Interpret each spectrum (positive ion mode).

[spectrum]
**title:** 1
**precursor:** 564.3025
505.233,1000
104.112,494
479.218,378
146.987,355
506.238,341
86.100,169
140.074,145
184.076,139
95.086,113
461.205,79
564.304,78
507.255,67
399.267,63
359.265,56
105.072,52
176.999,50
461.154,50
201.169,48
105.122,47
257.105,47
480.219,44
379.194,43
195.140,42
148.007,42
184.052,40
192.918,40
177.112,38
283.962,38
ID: A weak lead: LPC 20:5, C28H48NO7P, [M+Na]+. RT = 6.1 min

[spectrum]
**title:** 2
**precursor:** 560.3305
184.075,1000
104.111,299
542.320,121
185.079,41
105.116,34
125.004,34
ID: Best ion formula, uncertain: C28H51NO8P+. A better scan would help confirm this. RT = 5.6 min

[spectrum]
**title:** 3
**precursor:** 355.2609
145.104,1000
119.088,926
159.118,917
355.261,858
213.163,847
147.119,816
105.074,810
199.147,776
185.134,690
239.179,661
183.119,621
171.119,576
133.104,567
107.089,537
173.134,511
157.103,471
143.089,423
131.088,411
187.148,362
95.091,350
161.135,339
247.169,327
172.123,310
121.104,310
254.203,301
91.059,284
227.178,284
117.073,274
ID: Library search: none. Formula: undetermined. Low-mass fragments fit 173.134 C13H17+, 159.118 C12H15+. RT = 5.4 min

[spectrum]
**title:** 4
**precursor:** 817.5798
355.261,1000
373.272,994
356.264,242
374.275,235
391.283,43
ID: Ion formula C48H81O10+; adduct and structure open. A better scan would help confirm this. RT = 5.4 min

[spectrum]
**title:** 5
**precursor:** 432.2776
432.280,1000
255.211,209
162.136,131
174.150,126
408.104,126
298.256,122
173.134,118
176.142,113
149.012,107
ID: Best ion formula, uncertain: C24H40NaO5+. The selected precursor is its M+1 isotope peak. RT = 5.4 min

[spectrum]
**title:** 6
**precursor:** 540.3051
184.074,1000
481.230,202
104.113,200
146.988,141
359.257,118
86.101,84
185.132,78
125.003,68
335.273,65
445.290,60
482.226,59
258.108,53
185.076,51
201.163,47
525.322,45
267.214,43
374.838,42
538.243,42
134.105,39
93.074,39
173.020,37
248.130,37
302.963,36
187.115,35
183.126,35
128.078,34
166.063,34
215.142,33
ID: Best ion formula, uncertain: C26H48NNaO7P+. Likely class: Glycerophospholipids. RT = 6.1 min

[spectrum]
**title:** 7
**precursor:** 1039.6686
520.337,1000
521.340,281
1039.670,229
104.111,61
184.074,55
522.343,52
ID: Best ion formula, uncertain: C52H101N2O14P2+. Much of the strong signal is not assigned to this ion. RT = 6.4 min

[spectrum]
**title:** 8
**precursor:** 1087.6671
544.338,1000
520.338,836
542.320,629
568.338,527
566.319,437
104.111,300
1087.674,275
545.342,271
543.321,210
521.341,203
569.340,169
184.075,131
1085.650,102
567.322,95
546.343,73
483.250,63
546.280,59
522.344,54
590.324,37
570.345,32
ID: Ion formula C56H101N2O14P2+; adduct and structure open. A better scan would help confirm this. Much of the strong signal is not assigned to this ion. RT = 6.4 min

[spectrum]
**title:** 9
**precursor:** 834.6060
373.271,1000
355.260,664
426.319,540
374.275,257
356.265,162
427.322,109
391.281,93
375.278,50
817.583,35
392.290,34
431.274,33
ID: Ion formula C48H84NO10+; adduct and structure open. RT = 5.4 min

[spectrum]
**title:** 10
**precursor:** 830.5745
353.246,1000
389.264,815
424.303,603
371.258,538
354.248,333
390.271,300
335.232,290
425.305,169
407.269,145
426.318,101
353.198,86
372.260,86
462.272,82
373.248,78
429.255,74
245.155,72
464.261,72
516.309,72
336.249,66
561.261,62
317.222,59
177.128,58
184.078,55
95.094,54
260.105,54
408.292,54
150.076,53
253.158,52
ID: Ion formula C48H80NO10+; adduct and structure open. This ion alone may not settle the call. RT = 5.1 min

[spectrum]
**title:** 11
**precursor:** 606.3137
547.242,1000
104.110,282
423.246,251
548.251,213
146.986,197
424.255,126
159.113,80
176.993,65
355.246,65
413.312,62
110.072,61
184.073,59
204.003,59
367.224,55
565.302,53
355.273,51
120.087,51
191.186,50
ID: Best ion formula, uncertain: C30H50NNaO8P+. A better scan would help confirm this. RT = 5.6 min

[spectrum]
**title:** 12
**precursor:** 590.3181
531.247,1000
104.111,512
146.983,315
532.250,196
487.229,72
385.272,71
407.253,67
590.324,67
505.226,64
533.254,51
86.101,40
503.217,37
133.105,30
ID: A weak lead: LPC 22:6, C30H50NO7P, [M+Na]+. RT = 6.4 min

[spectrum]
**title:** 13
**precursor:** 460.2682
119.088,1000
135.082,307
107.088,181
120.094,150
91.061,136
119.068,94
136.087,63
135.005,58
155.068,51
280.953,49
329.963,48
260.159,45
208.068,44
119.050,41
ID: Best ion formula, uncertain: C26H38NO6+. A better scan would help confirm this. Much of the strong signal is not assigned to this ion. RT = 6.0 min

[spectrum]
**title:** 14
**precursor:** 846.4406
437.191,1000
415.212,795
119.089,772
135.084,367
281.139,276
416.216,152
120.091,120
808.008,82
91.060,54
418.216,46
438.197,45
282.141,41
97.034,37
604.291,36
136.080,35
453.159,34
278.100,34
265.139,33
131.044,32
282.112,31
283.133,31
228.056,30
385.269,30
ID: Best ion formula, uncertain: C48H64NO12+. This ion alone may not settle the call. RT = 6.0 min

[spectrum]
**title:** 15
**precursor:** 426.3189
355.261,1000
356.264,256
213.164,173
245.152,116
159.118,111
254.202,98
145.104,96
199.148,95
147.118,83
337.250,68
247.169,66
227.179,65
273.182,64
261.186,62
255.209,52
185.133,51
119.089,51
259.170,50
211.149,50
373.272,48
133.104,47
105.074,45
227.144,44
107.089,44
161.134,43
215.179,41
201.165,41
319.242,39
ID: Ion formula C24H44NO5+; adduct and structure open. A better scan would help confirm this. RT = 5.4 min

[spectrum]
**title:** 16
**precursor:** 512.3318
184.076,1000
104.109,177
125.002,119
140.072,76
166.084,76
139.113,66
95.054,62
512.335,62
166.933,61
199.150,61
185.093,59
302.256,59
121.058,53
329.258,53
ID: A weak lead: LPC 16:0;O, C24H50NO8P, [M+H]+. RT = 6.1 min

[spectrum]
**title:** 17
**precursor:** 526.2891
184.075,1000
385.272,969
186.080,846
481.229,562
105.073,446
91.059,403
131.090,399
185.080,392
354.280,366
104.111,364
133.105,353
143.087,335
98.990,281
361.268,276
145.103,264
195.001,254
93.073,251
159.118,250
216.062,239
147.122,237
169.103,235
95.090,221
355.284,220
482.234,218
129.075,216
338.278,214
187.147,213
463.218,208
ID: Ion formula C27H45NO7P+; adduct and structure open. A better scan would help confirm this. RT = 6.4 min

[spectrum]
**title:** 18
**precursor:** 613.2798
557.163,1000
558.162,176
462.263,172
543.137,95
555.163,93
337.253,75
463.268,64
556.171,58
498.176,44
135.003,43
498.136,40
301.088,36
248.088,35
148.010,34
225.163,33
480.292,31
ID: Ion formula C26H49N2O10S2+; adduct and structure open. A better scan would help confirm this. Much of the strong signal is not assigned to this ion. RT = 6.0 min

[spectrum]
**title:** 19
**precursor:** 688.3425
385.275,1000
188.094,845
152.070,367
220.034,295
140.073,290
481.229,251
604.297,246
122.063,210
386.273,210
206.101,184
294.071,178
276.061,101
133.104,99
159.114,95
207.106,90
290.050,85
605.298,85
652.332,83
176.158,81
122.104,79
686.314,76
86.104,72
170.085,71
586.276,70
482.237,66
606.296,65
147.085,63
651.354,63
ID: [M+H]+ of C33H54NO12P; a weak lead is CCC=CCC=CCC=CCC=CCC=CCC=CCCC(=O)OC(CO)COP(=O)(O)OCCNCC1(O)OCC(O)C(O)C1O or something close to it. RT = 6.2 min.
Possible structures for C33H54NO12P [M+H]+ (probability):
- CCC=CCC=CCC=CCC=CCC=CCC=CCCC(=O)OC(CO)COP(=O)(O)OCCNCC1(O)OCC(O)C(O)C1O (0.37)
- CCC=CCC=CCC=CCC=CCC=CCC=CCCC(=O)OCC(O)COP(=O)(O)OCCNCC1(O)OCC(O)C(O)C1O (0.33)
- something else (0.30)

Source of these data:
Organism or sample type: Mus musculus
Mass spectrometer: maXis 4G
Study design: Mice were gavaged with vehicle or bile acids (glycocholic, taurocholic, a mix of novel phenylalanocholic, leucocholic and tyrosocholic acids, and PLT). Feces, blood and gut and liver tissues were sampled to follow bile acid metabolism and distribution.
Treatment: taurocholic acid gavage
Extract: methanol-water (7:3)
Material: blood
Study: Bile acids gavage experiment
